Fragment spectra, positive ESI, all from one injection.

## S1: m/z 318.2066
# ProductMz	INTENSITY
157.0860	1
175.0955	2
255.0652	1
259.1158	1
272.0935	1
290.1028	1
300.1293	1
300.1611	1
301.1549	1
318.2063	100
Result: Tentative composition C19H28NO3+. tR 2.9 min.

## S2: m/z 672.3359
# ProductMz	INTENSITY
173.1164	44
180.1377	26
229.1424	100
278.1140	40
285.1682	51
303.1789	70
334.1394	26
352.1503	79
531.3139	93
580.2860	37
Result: C29H55NO14P+; most likely C29H54NO14P as [M+H]+. No structure assigned. tR 5.8 min.
Assigned peaks: 173.1164 = C9H17O3+; 180.1377 = C11H18NO+; 229.1424 = C12H21O4+; 278.1140 = C11H21NO5P+; 285.1682 = C15H25O5+; 303.1789 = C15H27O6+; 334.1394 = C14H25NO6P+; 352.1503 = C14H27NO7P+; 531.3139 = C27H47O10+; 580.2860 = C26H47NO11P+

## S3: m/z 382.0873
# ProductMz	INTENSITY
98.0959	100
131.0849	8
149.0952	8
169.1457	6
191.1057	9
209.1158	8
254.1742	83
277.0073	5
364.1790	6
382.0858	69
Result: Small ions: 149.0952 C10H13O+, 131.0849 C10H11+, 98.0959 C6H12N+. tR 4.6 min.

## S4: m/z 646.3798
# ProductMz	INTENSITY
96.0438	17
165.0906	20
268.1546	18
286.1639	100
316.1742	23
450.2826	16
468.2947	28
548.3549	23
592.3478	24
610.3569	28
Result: Tentative composition C32H56NO12+. tR 4.5 min.
Assigned peaks: 96.0438 = C5H6NO+; 165.0906 = C10H13O2+; 286.1639 = C14H24NO5+; 316.1742 = C15H26NO6+; 450.2826 = C25H40NO6+; 468.2947 = C25H42NO7+; 548.3549 = C31H50NO7+; 610.3569 = C32H52NO10+

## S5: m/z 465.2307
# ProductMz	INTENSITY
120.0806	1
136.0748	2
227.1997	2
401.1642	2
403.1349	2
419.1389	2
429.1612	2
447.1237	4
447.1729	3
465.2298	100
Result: Small ions: 136.0748 C8H10NO+, 120.0806 C8H10N+. Often a marker: 136.0748 (tyrosine immonium), 120.0806 (phenylalanine immonium); isomers are possible. tR 3.4 min.

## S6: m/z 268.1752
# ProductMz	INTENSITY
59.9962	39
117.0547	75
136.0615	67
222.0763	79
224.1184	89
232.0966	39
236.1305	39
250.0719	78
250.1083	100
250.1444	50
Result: Tentative composition C11H26NO6+. This spectrum alone may not be enough to confirm it. tR 1.7 min.

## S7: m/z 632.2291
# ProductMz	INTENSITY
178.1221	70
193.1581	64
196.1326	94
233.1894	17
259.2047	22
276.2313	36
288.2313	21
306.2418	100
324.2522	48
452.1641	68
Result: Precursor loses C6H12O6 to 452.1641. tR 6.2 min.

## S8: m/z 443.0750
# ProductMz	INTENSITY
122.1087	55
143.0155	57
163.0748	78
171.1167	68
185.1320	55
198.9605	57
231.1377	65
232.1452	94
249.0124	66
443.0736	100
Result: Unknown. tR 4.3 min.

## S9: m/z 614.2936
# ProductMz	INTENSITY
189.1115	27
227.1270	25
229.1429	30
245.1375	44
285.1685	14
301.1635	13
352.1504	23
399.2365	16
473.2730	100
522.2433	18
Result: C26H49NO13P+; most likely C26H48NO13P as [M+H]+. No structure assigned. tR 5.6 min.
Assigned peaks: 189.1115 = C9H17O4+; 227.1270 = C12H19O4+; 229.1429 = C12H21O4+; 245.1375 = C12H21O5+; 285.1685 = C15H25O5+; 301.1635 = C15H25O6+; 352.1504 = C14H27NO7P+; 399.2365 = C21H35O7+; 473.2730 = C24H41O9+; 522.2433 = C23H41NO10P+

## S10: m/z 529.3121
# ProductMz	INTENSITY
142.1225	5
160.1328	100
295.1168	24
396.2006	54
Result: Candidate ion formulas, none certain: C26H45N2O9+ 0.51. If C26H45N2O9+: main product ions: 396.2006 C20H30NO7+, 295.1168 C15H19O6+, 160.1328 C8H18NO2+, 142.1225 C8H16NO+. tR 4.5 min.

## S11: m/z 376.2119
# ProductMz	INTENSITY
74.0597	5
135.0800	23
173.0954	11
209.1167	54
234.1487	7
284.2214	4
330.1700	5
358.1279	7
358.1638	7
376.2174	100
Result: Candidate ion formulas, none certain: C21H30NO5+ 0.92. The first would be C21H29NO5 as [M+H]+. If C21H30NO5+: main product ions: 234.1487 C14H20NO2+, 209.1167 C12H17O3+, 173.0954 C12H13O+, 135.0800 C9H11O+, 74.0597 C3H8NO+. tR 4.7 min.

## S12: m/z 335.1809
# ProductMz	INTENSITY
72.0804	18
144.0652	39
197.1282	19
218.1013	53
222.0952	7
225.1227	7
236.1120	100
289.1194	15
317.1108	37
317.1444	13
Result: C14H27N2O7+; most likely C14H26N2O7 as [M+H]+. No structure assigned. This scan alone may not settle the call. tR 1.8 min.
Assigned peaks: 72.0804 = C4H10N+; 144.0652 = C6H10NO3+; 197.1282 = C10H17N2O2+; 218.1013 = C9H16NO5+; 225.1227 = C11H17N2O3+; 236.1120 = C9H18NO6+

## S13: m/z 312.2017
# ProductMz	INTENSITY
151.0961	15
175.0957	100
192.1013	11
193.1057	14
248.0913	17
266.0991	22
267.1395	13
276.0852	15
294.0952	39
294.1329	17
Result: Tentative composition C13H30NO7+. tR 2.1 min.

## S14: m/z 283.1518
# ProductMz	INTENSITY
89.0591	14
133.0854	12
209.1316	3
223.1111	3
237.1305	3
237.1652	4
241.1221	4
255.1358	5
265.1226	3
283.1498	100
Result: Tentative composition C13H24NaO5+. This spectrum alone may not be enough to confirm it. tR 6.3 min.

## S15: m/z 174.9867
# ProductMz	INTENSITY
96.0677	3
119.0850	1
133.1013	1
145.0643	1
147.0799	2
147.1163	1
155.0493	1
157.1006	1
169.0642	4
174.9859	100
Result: No annotation. tR 5.2 min.

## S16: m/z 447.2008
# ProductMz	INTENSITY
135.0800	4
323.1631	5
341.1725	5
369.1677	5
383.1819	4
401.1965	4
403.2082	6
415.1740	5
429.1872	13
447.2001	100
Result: Tentative composition C24H31O8+. tR 6.3 min.
Assigned peaks: 135.0800 = C9H11O+; 323.1631 = C21H23O3+; 341.1725 = C21H25O4+; 369.1677 = C22H25O5+; 415.1740 = C23H27O7+; 447.2001 = C24H31O8+ precursor

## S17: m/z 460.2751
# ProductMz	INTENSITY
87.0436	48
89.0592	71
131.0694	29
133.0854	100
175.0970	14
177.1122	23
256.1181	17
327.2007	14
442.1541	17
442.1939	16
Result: C19H42NO11+; most likely C19H38O11 as [M+NH4]+. No structure assigned. tR 3.4 min.
Ranked candidates for C19H38O11 [M+NH4]+: 33% O=C(O)CCOCCOCCOCCOCCOCCOCCOCCOCCO; 8% COC(=O)COCCOCCOCCOCCOCCOCCOCCOCCO; 59% something else
Assigned peaks: 87.0436 = C4H7O2+; 89.0592 = C4H9O2+; 131.0694 = C6H11O3+; 133.0854 = C6H13O3+; 177.1122 = C8H17O4+; 327.2007 = C14H31O8+

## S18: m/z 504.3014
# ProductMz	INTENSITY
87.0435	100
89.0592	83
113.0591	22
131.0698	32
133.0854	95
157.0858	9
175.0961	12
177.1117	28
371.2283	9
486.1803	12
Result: C21H46NO12+; most likely C21H42O12 as [M+NH4]+. No structure assigned. tR 3.6 min.
Ranked candidates for C21H42O12 [M+NH4]+: 13% O=C(O)CCOCCOCCOCCOCCOCCOCCOCCOCCOCCO; 12% COC(=O)COCCOCCOCCOCCOCCOCCOCCOCCOCCO; 75% something else
Assigned peaks: 87.0435 = C4H7O2+; 89.0592 = C4H9O2+; 113.0591 = C6H9O2+; 131.0698 = C6H11O3+; 133.0854 = C6H13O3+; 157.0858 = C8H13O3+; 175.0961 = C8H15O4+; 177.1117 = C8H17O4+

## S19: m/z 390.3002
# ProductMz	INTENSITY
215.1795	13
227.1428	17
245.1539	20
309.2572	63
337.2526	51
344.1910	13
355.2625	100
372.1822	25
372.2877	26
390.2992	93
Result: C24H40NO3+; most likely C24H39NO3 as [M+H]+. No structure assigned. Likely class: Steroids and steroid derivatives. tR 6.1 min.
Assigned peaks: 215.1795 = C16H23+; 309.2572 = C23H33+; 355.2625 = C24H35O2+; 372.2877 = C24H38NO2+; 390.2992 = C24H40NO3+ precursor

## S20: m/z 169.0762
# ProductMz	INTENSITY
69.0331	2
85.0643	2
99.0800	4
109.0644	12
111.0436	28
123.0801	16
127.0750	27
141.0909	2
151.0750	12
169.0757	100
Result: Not annotated. tR 3.2 min.

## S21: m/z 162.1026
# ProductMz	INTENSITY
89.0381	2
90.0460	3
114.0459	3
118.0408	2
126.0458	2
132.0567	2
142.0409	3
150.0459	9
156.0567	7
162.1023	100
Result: Small ions: 89.0381 C7H5+. tR 3.6 min.

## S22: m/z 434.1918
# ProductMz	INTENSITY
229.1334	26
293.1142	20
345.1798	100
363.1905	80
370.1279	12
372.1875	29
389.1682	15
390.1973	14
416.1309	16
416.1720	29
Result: Precursor loses CH3NO to 389.1682. tR 4.4 min.

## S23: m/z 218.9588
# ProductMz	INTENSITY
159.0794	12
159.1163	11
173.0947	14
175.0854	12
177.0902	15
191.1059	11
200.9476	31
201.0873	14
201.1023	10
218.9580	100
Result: Precursor loses H2O to 200.9476. tR 2.8 min.

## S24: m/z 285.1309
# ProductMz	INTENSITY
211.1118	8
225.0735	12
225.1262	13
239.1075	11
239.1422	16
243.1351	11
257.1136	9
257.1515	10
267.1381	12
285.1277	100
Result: Likely calcium adduct ion: CaC12H25N2OS+. tR 4.9 min.

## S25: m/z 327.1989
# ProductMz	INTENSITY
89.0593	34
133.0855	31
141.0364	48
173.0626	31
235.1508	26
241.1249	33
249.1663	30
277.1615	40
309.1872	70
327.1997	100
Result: Precursor loses H2O to 309.1872. Small ions: 133.0855 C6H13O3+, 89.0593 C4H9O2+. Often a marker: 133.0855 (polyethylene glycol unit), 89.0593 (polyethylene glycol unit); isomers are possible. tR 4.5 min.

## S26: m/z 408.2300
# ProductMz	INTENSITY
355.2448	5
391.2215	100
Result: Tentative composition C23H35ClNO3+. This scan alone may not settle the call. Much of the strong signal is not assigned to this ion. tR 5.1 min.

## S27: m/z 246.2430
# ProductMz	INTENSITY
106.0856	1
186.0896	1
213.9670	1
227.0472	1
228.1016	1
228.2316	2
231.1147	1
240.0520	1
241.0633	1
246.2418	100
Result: C14H32NO2+; most likely C14H31NO2 as [M+H]+. No structure assigned. tR 6.1 min.

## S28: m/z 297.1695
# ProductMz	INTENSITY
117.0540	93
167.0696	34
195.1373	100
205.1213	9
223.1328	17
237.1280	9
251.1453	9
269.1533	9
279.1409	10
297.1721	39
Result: Tentative composition C16H25O5+. tR 5.1 min.
Assigned peaks: 117.0540 = C5H9O3+; 167.0696 = C9H11O3+; 195.1373 = C12H19O2+; 205.1213 = C13H17O2+; 223.1328 = C13H19O3+

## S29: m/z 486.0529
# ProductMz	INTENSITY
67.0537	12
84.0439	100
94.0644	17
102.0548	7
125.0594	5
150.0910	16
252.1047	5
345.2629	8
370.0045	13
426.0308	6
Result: Candidate ion formulas, none certain: C13H21NNaO15S+ 0.69. The first would be C13H21NO15S as [M+Na]+. If C13H21NNaO15S+: main product ions: 370.0045 C8H13NNaO12S+, 150.0910 C9H12NO+, 125.0594 C7H9O2+, 102.0548 C4H8NO2+, 94.0644 C6H8N+, 84.0439 C4H6NO+, 67.0537 C5H7+. tR 6.0 min.

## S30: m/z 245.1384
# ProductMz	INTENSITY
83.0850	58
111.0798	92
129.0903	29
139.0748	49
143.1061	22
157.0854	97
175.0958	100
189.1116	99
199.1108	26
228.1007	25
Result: Candidate ion formulas, none certain: C12H21O5+ 0.72. The first would be C12H20O5 as [M+H]+. If C12H21O5+: fragment formulas: 189.1116 C9H17O4+, 175.0958 C8H15O4+, 157.0854 C8H13O3+, 143.1061 C8H15O2+, 139.0748 C8H11O2+, 129.0903 C7H13O2+, 111.0798 C7H11O+, 83.0850 C6H11+. Precursor loses C6H10O5 to 83.0850. tR 4.9 min.

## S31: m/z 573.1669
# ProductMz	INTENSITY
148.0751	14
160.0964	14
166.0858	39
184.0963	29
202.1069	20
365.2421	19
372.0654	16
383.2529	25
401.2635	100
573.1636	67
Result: Small ions: 166.0858 C9H12NO2+, 160.0964 C7H14NO3+. tR 3.9 min.

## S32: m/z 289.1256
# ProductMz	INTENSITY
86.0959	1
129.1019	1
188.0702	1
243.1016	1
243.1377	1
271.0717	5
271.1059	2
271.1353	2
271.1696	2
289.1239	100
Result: Small ions: 129.1019 C6H13N2O+, 86.0959 C5H12N+. Often a marker: 86.0959 (leucine or isoleucine immonium); isomers are possible. tR 2.1 min.

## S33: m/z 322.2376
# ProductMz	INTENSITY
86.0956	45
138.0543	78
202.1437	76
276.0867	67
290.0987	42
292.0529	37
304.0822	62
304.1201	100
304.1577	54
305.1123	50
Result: Tentative composition C19H32NO3+. tR 1.8 min.

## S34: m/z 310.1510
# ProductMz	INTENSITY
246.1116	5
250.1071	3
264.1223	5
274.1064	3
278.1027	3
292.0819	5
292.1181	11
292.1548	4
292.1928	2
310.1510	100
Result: Unknown. tR 3.4 min.

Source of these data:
Source given for the study: environmental samples
Mass spectrometer: LTQ Orbitrap Elite
This injection: latitude and longitude as deposited: 32.87 N, 117.26 W; method: LC-MS/MS positive mode, LTQ Orbitrap Elite; material: seawater or river water; extract: PPL solid-phase extraction; setting: surf zone
Dataset: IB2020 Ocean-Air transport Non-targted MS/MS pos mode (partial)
